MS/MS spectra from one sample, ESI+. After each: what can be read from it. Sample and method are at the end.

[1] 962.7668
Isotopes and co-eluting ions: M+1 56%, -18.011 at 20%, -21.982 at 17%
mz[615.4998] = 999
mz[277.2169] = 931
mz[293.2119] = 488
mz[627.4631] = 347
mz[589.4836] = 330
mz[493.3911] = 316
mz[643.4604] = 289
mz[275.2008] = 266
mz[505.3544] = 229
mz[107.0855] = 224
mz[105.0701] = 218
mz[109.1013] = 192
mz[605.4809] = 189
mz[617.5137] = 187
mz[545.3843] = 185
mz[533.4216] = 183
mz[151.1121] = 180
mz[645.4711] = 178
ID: Ion formula probably C57H104NO10+. Retention 6.7 min. Energy setting: 35.
Peak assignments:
  105.0701 C8H9+
  107.0855 C8H11+
  109.1013 C8H13+
  151.1121 C10H15O+
  275.2008 C18H27O2+
  277.2169 C18H29O2+
  293.2119 C18H29O3+
  505.3544 C30H49O6+
  533.4216 C33H57O5+
  545.3843 C33H53O6+
  589.4836 C37H65O5+
  615.4998 C39H67O5+
  617.5137 C39H69O5+
  645.4711 C39H65O7+

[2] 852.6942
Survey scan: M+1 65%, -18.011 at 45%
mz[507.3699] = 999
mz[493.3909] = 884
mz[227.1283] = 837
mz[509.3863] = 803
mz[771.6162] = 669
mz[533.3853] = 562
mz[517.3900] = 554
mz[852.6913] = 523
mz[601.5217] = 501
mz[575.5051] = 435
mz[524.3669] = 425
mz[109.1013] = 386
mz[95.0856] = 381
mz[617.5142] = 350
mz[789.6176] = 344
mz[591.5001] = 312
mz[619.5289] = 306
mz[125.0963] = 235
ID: Ion formula probably C50H94NO9+. Retention 6.7 min. Energy setting: 35.
Peak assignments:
  95.0856 C7H11+
  109.1013 C8H13+
  125.0963 C8H13O+
  227.1283 C12H19O4+
  493.3909 C30H53O5+
  507.3699 C30H51O6+
  509.3863 C30H53O6+
  575.5051 C37H67O4+
  591.5001 C37H67O5+
  601.5217 C39H69O4+
  617.5142 C39H69O5+
  619.5289 C39H71O5+
  771.6162 C48H83O7+
  852.6913 C50H94NO9+ precursor

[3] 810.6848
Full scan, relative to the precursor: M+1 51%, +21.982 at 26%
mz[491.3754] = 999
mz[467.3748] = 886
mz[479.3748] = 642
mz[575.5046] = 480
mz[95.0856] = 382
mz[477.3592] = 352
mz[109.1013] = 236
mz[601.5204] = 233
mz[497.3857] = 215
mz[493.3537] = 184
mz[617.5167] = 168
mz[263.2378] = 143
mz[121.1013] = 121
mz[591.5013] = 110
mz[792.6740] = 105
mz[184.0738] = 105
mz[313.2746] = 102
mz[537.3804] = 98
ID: Ion formula probably C48H92NO8+. Retention 6.7 min. Energy setting: 35.
Peak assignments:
  95.0856 C7H11+
  109.1013 C8H13+
  121.1013 C9H13+
  184.0738 C9H12O4+•
  263.2378 C18H31O+
  313.2746 C19H37O3+
  467.3748 C28H51O5+
  479.3748 C29H51O5+
  497.3857 C29H53O6+
  575.5046 C37H67O4+
  591.5013 C37H67O5+
  792.6740 C48H90NO7+

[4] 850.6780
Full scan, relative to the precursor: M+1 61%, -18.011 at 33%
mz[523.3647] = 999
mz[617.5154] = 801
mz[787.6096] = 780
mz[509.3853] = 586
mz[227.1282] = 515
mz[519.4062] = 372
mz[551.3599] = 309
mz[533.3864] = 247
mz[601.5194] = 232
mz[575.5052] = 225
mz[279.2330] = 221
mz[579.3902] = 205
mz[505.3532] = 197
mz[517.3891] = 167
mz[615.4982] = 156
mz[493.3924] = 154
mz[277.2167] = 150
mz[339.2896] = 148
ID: Ion formula probably C50H92NO9+. Retention 6.7 min. Energy setting: 35.
Peak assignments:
  227.1282 C12H19O4+
  277.2167 C18H29O2+
  279.2330 C18H31O2+
  339.2896 C21H39O3+
  505.3532 C30H49O6+
  509.3853 C30H53O6+
  517.3891 C32H53O5+
  519.4062 C32H55O5+
  523.3647 C30H51O7+
  533.3864 C32H53O6+
  551.3599 C31H51O8+
  575.5052 C37H67O4+
  579.3902 C33H55O8+
  601.5194 C39H69O4+
  615.4982 C39H67O5+
  617.5154 C39H69O5+
  787.6096 C48H83O8+

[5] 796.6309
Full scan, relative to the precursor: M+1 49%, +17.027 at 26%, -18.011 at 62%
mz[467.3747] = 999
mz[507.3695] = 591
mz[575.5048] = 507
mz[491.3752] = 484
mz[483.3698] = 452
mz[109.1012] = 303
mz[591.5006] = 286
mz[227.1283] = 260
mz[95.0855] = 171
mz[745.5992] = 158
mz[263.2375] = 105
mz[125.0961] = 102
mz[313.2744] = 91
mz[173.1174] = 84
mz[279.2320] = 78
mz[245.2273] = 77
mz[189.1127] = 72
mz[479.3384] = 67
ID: Ion formula probably C46H86NO9+. Retention 6.7 min. Energy setting: 35.
Peak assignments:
  95.0855 C7H11+
  109.1012 C8H13+
  125.0961 C8H13O+
  173.1174 C9H17O3+
  189.1127 C9H17O4+
  227.1283 C12H19O4+
  245.2273 C18H29+
  263.2375 C18H31O+
  279.2320 C18H31O2+
  313.2744 C19H37O3+
  467.3747 C28H51O5+
  479.3384 C28H47O6+
  483.3698 C28H51O6+
  491.3752 C30H51O5+
  507.3695 C30H51O6+
  575.5048 C37H67O4+
  591.5006 C37H67O5+

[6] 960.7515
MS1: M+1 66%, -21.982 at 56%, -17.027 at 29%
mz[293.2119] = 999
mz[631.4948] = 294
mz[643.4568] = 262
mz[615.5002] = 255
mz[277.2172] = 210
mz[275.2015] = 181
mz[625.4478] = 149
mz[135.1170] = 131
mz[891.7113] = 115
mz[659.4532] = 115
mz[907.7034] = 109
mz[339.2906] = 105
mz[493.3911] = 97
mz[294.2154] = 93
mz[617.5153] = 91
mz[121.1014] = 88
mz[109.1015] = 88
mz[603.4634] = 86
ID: Low-mass fragments fit 135.1170 C10H15+, 121.1014 C9H13+, 109.1015 C8H13+. Retention 6.7 min. Energy setting: 35.

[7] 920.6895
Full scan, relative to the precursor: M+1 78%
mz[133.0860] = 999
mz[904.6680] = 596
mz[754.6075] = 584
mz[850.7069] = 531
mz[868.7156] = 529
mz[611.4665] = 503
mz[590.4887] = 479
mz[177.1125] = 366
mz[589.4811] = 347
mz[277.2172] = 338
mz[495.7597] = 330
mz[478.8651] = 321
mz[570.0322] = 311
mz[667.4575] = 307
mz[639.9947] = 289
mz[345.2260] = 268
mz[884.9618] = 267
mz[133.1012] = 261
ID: Not annotated. Retention 6.7 min. Energy setting: 35.

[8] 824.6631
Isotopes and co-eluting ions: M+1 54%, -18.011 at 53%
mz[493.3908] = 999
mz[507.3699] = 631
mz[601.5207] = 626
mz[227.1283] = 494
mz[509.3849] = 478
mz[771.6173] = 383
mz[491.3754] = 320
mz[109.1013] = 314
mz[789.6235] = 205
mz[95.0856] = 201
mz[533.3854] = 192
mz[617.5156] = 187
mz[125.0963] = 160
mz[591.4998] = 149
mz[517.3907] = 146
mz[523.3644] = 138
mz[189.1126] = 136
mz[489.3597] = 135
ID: Ion formula probably C48H90NO9+. Retention 6.7 min. Energy setting: 35.
Peak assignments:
  95.0856 C7H11+
  109.1013 C8H13+
  125.0963 C8H13O+
  189.1126 C9H17O4+
  227.1283 C12H19O4+
  491.3754 C30H51O5+
  493.3908 C30H53O5+
  507.3699 C30H51O6+
  509.3849 C30H53O6+
  523.3644 C30H51O7+
  591.4998 C37H67O5+
  601.5207 C39H69O4+
  617.5156 C39H69O5+
  771.6173 C48H83O7+
  789.6235 C48H85O8+

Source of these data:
Organism or sample type: Homo sapiens
Acquired on: Obitrap ID-X Tribrid
Study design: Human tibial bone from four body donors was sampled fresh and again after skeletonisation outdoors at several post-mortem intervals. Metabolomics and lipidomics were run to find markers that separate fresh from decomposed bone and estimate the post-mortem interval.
Material: tibial bone
Time: 2-10 days (fresh, pre-placement)
Decomposition stage: Fresh
Method: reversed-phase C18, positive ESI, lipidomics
Clinical group: deceased body donor
Title: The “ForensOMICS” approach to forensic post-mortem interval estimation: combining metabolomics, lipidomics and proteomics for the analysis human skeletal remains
